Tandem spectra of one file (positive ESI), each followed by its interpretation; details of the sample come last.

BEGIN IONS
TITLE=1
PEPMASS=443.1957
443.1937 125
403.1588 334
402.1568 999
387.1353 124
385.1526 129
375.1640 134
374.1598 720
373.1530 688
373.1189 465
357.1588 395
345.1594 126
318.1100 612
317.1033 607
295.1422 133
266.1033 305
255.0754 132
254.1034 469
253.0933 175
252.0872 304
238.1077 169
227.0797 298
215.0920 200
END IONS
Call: Candidate ion formulas, none certain: C27H27N2O4+ (94% of fragment height). Observed at 341 s.

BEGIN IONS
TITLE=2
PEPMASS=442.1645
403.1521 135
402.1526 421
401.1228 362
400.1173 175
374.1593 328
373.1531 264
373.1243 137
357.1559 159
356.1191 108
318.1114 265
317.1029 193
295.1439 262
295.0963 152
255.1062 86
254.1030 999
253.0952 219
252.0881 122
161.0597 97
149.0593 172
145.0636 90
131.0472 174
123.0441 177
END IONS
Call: Precursor loses C3H6 to 400.1173. Observed at 339 s.

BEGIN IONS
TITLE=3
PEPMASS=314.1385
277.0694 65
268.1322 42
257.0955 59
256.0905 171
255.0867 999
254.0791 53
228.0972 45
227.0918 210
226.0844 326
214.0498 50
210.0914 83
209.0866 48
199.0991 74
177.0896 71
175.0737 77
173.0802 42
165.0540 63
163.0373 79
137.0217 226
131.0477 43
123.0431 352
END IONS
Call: Ion C18H20NO4+, likely [M+H]+ of C18H19NO4; structure open. Observed at 340 s.

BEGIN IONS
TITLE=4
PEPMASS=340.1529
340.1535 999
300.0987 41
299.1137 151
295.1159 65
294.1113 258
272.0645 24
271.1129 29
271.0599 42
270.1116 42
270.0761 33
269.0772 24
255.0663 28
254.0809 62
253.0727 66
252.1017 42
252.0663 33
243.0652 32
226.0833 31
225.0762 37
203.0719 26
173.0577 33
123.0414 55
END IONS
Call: Ion C20H22NO4+, likely [M+H]+ of C20H21NO4; structure open. A better scan would help confirm this. Observed at 334 s.

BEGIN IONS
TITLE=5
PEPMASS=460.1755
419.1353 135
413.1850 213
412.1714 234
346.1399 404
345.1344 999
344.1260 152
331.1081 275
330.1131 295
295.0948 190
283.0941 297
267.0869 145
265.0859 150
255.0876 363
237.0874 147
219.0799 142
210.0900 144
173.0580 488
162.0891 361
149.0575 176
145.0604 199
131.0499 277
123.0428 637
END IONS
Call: Candidate ion formulas, none certain: C19H30N3O8S+ (100% of fragment height). Precursor loses CH4S to 412.1714. Observed at 339 s.

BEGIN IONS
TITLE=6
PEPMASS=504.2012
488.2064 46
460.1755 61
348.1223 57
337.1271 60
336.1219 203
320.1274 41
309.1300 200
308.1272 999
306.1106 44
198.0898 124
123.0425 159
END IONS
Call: Candidate ion formulas, none certain: C26H34NO7S+ (97% of fragment height). Observed at 336 s.

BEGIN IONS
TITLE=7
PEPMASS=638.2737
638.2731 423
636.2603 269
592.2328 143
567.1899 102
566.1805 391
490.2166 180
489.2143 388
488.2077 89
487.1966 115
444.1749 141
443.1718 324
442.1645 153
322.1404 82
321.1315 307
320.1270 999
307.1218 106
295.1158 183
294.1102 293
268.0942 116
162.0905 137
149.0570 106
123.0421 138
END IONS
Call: Candidate ion formulas, none certain: C38H40NO8+ (94% of fragment height). Precursor loses C2H6O to 592.2328. Observed at 338 s.

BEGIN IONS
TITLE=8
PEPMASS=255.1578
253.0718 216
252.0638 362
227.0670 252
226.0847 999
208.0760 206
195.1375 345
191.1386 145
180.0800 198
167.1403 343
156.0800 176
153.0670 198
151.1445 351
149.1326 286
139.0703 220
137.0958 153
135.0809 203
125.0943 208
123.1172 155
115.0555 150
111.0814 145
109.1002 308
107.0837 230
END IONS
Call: Ion formula C14H23O4+; adduct and structure open. A better scan would help confirm this. Observed at 333 s.

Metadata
Source given for the study: food metagenome
MS platform: maXis
Study design: A reference collection of about 3500 food and beverage samples from the Global FoodOmics Project, analysed by untargeted LC-MS/MS to support a food-specific spectral search tool. The runs are not arranged as a controlled experiment with comparison groups.
Run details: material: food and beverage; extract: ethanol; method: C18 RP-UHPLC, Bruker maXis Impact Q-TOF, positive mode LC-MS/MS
Study: Global Foodomics dataset 3500
Repository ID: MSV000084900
